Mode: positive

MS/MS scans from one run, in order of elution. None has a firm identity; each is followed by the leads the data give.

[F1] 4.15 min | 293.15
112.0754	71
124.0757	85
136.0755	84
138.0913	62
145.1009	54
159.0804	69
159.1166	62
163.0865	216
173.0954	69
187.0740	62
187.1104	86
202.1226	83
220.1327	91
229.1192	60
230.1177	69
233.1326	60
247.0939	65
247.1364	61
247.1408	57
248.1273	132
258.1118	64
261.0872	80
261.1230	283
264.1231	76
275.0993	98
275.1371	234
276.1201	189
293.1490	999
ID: By mass alone: 136.0755 C8H10NO+, 124.0757 C7H10NO+, 112.0754 C6H10NO+. Commonly read as 136.0755 (tyrosine immonium), though other structures fit. No confident formula. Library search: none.

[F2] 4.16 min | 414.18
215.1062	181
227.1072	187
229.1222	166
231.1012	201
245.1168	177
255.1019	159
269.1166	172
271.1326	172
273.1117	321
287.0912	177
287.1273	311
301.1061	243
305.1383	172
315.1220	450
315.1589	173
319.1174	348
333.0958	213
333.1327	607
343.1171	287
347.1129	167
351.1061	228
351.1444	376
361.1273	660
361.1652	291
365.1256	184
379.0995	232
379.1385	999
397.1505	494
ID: Likely metal adduct ion.

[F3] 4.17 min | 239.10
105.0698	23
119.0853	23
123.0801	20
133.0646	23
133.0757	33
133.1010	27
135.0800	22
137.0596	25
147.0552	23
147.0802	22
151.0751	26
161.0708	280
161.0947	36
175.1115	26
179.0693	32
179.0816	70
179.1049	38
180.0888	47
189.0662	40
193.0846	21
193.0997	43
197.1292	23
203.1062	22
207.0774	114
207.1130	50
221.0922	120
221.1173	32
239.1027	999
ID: No confident formula. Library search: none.

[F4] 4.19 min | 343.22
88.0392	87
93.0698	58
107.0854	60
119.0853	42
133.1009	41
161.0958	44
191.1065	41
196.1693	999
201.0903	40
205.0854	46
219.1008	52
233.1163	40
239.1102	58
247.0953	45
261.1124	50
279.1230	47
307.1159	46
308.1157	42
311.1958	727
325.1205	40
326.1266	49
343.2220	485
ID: By mass alone: 107.0854 C8H11+, 93.0698 C7H9+, 88.0392 C3H6NO2+. No confident formula. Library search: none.

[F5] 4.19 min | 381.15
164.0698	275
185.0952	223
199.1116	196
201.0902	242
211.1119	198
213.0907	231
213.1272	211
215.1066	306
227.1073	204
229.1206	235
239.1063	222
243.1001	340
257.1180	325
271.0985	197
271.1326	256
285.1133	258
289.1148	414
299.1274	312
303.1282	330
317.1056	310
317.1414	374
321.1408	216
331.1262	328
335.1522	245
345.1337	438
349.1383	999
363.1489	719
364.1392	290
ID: Likely calcium adduct ion: CaC14H31NO6S+.

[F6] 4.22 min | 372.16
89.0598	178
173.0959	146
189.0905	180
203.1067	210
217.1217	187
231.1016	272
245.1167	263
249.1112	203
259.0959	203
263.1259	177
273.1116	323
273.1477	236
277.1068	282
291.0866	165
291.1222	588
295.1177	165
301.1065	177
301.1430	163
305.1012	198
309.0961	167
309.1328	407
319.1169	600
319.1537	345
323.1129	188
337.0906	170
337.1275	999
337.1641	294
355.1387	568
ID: Likely calcium adduct ion: CaC12H32N2O6S+.

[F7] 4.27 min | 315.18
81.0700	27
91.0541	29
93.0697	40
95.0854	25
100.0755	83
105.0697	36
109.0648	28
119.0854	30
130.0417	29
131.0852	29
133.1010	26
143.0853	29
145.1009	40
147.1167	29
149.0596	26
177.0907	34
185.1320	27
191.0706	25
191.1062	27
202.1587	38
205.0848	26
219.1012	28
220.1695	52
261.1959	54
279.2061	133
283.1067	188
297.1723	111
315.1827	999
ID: By mass alone: 105.0697 C8H9+, 100.0755 C5H10NO+, 93.0697 C7H9+. No confident formula. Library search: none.

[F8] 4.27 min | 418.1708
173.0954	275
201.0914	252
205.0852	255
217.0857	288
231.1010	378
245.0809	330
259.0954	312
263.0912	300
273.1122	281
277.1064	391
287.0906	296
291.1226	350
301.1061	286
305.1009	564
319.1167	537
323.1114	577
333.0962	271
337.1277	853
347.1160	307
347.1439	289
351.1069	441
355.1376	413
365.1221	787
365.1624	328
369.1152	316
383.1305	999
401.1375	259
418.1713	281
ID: No confident formula. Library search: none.

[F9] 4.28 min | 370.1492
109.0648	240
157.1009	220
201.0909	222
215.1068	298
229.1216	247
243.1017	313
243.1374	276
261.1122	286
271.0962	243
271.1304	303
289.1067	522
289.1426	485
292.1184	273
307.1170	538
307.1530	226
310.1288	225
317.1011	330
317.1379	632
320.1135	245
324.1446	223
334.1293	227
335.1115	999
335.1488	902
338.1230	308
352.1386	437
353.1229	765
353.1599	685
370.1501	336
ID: By mass alone: 157.1009 C12H13+, 109.0648 C7H9O+. No confident formula. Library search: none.

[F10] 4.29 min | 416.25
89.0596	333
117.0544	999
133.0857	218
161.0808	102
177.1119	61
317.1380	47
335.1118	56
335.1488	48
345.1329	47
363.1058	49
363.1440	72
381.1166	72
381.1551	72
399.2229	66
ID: By mass alone: 161.0808 C7H13O4+, 117.0544 C5H9O3+, 89.0596 C4H9O2+. Commonly read as 89.0596 (polyethylene glycol unit), though other structures fit. No confident formula. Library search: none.

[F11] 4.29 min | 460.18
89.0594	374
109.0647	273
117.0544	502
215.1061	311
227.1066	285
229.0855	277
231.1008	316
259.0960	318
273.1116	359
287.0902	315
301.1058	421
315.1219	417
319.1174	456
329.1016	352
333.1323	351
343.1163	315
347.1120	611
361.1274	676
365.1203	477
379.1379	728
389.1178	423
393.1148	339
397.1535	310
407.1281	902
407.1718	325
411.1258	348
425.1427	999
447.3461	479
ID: By mass alone: 117.0544 C5H9O3+, 109.0647 C7H9O+, 89.0594 C4H9O2+. Commonly read as 89.0594 (polyethylene glycol unit), though other structures fit. No confident formula. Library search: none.

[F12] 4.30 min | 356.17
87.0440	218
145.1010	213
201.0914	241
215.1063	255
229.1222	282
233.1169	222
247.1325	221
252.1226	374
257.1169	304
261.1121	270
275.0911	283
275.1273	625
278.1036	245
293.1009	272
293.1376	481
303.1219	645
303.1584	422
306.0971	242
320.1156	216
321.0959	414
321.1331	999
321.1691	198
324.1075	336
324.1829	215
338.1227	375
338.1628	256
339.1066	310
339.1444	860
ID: By mass alone: 87.0440 C4H7O2+. No confident formula. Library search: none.

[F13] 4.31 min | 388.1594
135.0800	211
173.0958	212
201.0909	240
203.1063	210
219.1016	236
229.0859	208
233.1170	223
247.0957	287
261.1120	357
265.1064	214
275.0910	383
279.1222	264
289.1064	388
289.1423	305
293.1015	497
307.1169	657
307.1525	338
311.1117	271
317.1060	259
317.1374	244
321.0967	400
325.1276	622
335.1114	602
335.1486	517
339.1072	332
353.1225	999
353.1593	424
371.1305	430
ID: By mass alone: 135.0800 C9H11O+. No confident formula. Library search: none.

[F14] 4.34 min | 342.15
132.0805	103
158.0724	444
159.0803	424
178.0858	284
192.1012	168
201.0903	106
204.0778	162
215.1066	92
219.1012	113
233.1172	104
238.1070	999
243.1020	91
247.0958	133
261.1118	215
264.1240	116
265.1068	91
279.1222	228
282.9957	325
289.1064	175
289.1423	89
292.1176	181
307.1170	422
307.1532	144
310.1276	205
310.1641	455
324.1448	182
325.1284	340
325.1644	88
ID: Likely calcium adduct ion: CaC16H29NO2Cl+.

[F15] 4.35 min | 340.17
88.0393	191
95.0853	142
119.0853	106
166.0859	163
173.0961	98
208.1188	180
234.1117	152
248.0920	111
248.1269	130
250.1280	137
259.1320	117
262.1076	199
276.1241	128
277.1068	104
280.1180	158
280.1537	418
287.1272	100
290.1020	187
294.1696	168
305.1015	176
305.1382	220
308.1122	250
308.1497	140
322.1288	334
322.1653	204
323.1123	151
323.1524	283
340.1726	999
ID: By mass alone: 119.0853 C9H11+, 95.0853 C7H11+, 88.0393 C3H6NO2+. No confident formula. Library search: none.
